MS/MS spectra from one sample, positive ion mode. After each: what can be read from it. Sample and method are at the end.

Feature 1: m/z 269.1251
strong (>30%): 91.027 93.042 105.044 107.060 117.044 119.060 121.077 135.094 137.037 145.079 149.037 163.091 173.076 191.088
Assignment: Tentative composition C11H17N4O4+. Much of the strong signal is not assigned to this ion. Observed at 3.6 min.

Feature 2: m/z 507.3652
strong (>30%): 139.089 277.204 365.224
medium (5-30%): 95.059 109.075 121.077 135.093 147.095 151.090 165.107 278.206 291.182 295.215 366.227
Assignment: No confident formula. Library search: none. Observed at 3.8 min.

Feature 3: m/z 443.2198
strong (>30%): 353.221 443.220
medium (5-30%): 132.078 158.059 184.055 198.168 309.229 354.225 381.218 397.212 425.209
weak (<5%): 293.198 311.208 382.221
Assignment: Precursor loses H2O to 425.209, CH2O2 to 397.212. Tentative formulas, best first: C19H36N2NaO6S+, score 0.12. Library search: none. Observed at 3.6 min.

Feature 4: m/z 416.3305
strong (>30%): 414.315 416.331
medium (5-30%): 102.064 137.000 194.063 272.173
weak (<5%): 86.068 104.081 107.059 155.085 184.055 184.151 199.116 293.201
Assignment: By mass alone: 155.085 C12H11+, 104.081 C3H10N3O+. No confident formula. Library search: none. Observed at 3.6 min.

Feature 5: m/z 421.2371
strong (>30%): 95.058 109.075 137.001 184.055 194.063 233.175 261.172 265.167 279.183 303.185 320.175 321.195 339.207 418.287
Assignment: By mass alone: 109.075 C6H9N2+. No confident formula. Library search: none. Observed at 3.7 min.

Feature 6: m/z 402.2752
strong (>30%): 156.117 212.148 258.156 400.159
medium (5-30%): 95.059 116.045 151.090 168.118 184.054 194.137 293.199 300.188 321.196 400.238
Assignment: No confident formula. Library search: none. Observed at 3.6 min.

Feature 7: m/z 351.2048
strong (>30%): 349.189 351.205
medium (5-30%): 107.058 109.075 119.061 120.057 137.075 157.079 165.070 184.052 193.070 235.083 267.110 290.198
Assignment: By mass alone: 109.075 C6H9N2+. No confident formula. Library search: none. Observed at 3.8 min.

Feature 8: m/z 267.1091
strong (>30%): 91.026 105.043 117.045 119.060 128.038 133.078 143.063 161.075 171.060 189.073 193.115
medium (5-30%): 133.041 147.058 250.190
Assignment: By mass alone: 119.060 C7H7N2+, 117.045 C7H5N2+. No confident formula. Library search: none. Observed at 3.5 min.

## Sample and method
Organism or sample type: Ramaria formosa
Mass spectrometer: impact HD
This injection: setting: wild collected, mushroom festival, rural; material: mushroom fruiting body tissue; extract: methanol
Data set: Mount Pisgah Mushrooms 2019 Samples
